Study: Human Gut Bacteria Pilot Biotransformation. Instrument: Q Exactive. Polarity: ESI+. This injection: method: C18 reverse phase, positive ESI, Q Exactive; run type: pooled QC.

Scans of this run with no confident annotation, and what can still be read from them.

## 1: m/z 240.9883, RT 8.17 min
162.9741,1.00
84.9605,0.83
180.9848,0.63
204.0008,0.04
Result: Likely inorganic or metal-containing ion.

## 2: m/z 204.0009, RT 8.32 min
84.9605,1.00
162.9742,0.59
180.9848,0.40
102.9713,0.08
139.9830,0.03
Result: Likely inorganic or metal-containing ion.

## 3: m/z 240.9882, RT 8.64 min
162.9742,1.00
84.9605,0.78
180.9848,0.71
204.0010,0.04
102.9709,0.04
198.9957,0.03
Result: Likely inorganic or metal-containing ion.

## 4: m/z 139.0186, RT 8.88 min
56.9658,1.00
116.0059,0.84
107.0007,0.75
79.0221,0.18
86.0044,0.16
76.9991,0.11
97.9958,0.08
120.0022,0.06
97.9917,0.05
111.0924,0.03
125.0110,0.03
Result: Likely calcium adduct ion: CaC4H7N2O+. This scan alone may not settle the call.

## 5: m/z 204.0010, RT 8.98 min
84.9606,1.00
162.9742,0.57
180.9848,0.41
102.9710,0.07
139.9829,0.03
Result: Likely inorganic or metal-containing ion.

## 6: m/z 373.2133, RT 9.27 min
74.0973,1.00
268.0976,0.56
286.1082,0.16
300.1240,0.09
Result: Ranked ion formulas (unconfirmed): C21H29N2O4+, score 0.54. If right, neutral C21H28N2O4, [M+H]+. If C21H29N2O4+: fragment formulas: 300.1240 C17H18NO4+, 286.1082 C16H16NO4+, 74.0973 C4H12N+. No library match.

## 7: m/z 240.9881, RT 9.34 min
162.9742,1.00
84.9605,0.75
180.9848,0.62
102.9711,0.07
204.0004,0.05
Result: Likely inorganic or metal-containing ion.

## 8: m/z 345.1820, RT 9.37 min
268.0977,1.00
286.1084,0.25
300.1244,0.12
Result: Ion formula probably C19H25N2O4+.
Possible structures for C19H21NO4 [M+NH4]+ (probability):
CCCOC(=O)c1cccc(N2C(=O)C3C4CCC(C4)C3C2=O)c1 0.12
CC(C)OC(=O)c1cccc(N2C(=O)C3C4CCC(C4)C3C2=O)c1 0.08
CC(C)OC(=O)c1cc2cc3c4c(c2oc1=O)CCCN4CCC3 0.04
none of these 0.76
Peak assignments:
300.1244: C17H18NO4+ (loss of C2H7N)
286.1084: C16H16NO4+ (loss of C3H9N)
268.0977: C16H14NO3+ (loss of C3H11NO)

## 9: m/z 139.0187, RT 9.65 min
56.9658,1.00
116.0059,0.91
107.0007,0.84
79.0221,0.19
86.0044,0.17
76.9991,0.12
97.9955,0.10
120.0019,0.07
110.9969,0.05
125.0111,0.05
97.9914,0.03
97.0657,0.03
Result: Likely calcium adduct ion: CaC4H7N2O+. This scan alone may not settle the call.

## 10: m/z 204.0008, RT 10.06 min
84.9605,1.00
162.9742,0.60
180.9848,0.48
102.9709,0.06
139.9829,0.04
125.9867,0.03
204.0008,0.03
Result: Likely inorganic or metal-containing ion.

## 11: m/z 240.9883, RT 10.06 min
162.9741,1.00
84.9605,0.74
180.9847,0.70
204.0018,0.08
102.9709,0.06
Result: Likely inorganic or metal-containing ion.

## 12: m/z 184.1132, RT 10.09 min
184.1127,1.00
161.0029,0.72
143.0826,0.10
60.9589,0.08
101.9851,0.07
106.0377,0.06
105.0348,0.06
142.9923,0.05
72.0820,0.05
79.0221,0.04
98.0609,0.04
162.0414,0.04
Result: Ion formula probably C13H14N+. May be an in-source fragment.

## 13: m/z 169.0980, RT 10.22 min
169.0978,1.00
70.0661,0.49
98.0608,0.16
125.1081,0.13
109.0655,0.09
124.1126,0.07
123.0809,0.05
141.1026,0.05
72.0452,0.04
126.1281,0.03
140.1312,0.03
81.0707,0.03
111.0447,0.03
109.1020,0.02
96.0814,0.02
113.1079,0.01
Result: [M+H]+ of C8H12N2O2; best candidate, uncertain: Cyclo(-Ala-Pro), CC1N=C(O)C2CCCN2C1=O. Class: Carboxylic acids and derivatives.
Possible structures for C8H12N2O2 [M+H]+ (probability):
Cyclo(-Ala-Pro), CC1N=C(O)C2CCCN2C1=O 0.58
none of these 0.42
Peak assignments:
169.0978: C8H13N2O2+ (precursor)
141.1026: C7H13N2O+ (loss of CO)
125.1081: C7H13N2+ (loss of CO2)
111.0447: C6H7O2+ (loss of C2H6N2)
109.0655: C7H9O+ (loss of CH4N2O)
98.0608: C5H8NO+ (loss of C3H5NO)
81.0707: C6H9+ (loss of C2H4N2O2)
72.0452: C3H6NO+ (loss of C5H7NO)
70.0661: C4H8N+ (loss of C4H5NO2)

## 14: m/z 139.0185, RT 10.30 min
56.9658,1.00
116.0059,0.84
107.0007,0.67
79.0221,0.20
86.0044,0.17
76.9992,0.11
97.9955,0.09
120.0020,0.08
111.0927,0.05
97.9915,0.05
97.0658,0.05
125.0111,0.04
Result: Likely calcium adduct ion: CaC4H7N2O+. This scan alone may not settle the call.

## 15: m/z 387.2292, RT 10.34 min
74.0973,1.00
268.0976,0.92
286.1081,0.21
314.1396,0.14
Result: C22H31N2O4+; most likely C22H30N2O4 as [M+H]+. No structure assigned.
Peak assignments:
314.1396: C18H20NO4+ (loss of C4H11N)
286.1081: C16H16NO4+ (loss of C6H15N)
74.0973: C4H12N+

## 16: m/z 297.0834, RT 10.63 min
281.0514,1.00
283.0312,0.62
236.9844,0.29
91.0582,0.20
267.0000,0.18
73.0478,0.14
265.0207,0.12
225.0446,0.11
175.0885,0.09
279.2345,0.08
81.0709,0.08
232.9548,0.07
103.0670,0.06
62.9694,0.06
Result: Likely iron adduct ion: FeC10H25O4S+.

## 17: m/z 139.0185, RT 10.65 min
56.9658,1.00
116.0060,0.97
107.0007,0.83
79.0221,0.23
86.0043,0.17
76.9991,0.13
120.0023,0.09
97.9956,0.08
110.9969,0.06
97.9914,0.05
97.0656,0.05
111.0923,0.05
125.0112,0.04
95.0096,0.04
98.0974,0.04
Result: Likely calcium adduct ion: CaC4H7N2O+. This scan alone may not settle the call.

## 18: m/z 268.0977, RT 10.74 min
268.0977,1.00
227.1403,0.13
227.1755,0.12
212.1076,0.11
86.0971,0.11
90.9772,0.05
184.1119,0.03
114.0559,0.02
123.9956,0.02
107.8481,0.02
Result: Ion formula probably C16H14NO3+.

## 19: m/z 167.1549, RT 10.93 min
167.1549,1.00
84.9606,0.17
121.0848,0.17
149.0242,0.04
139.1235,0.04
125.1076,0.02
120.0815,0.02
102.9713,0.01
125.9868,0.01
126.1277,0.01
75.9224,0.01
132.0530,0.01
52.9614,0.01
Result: Ion formula probably C10H19N2+. This spectrum alone may not be enough to confirm it.

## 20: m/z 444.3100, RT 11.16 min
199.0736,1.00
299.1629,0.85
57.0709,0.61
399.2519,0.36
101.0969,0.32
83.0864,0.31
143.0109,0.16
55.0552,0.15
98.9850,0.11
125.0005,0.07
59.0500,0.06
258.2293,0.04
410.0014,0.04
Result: C20H47NO7P+; most likely C20H43O7P as [M+NH4]+. No structure assigned. Class: Organic phosphoric acids and derivatives.
Peak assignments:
399.2519: C18H40O7P+ (loss of C2H7N)
299.1629: C12H28O6P+ (loss of C8H19NO)
199.0736: C6H16O5P+
143.0109: C2H8O5P+
125.0005: C2H6O4P+
101.0969: C6H13O+
98.9850: H4O4P+
83.0864: C6H11+
59.0500: C3H7O+
57.0709: C4H9+
55.0552: C4H7+

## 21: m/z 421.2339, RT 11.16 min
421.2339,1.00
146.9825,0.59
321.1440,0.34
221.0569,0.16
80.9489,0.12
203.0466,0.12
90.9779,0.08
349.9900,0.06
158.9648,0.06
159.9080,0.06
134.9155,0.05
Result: [M+Na]+ of C18H39O7P; best candidate, uncertain: Tri(butoxyethyl)phosphate, CCCCOCCOP(=O)(OCCOCCCC)OCCOCCCC. Class: Organic phosphoric acids and derivatives. This scan alone may not settle the call.
Possible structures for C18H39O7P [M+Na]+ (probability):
Tri(butoxyethyl)phosphate, CCCCOCCOP(=O)(OCCOCCCC)OCCOCCCC 0.62
none of these 0.38
Peak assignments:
421.2339: C18H39NaO7P+ (precursor)
221.0569: C6H15NaO5P+
146.9825: C2H5NaO4P+

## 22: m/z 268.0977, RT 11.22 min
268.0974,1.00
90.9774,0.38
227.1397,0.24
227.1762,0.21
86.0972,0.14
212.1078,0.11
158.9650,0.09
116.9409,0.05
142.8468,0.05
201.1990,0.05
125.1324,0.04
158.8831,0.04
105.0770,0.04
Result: Ion formula probably C16H14NO3+.

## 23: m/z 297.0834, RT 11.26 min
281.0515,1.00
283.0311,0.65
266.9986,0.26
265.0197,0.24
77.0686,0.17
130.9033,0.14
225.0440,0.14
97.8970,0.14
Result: Likely siloxane background ion.

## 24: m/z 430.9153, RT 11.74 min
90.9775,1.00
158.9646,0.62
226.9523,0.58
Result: Likely salt cluster ion: C6H6O12Na7+.

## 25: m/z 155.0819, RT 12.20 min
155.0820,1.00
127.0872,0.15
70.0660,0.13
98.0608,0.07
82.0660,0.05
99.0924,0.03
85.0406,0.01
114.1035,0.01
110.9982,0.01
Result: [M+H]+ of C7H10N2O2; probably Cyclo-prolylglycine, O=C1NCC(=O)N2CCCC12 or a near isomer. Class: Carboxylic acids and derivatives.
Possible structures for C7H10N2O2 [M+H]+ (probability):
Cyclo-prolylglycine, O=C1NCC(=O)N2CCCC12 0.46
none of these 0.54
Peak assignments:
155.0820: C7H11N2O2+ (precursor)
127.0872: C6H11N2O+ (loss of CO)
99.0924: C5H11N2+ (loss of C2O2)
98.0608: C5H8NO+ (loss of C2H3NO)
85.0406: C3H5N2O+ (loss of C4H6O)
82.0660: C5H8N+ (loss of C2H3NO2)
70.0660: C4H8N+ (loss of C3H3NO2)
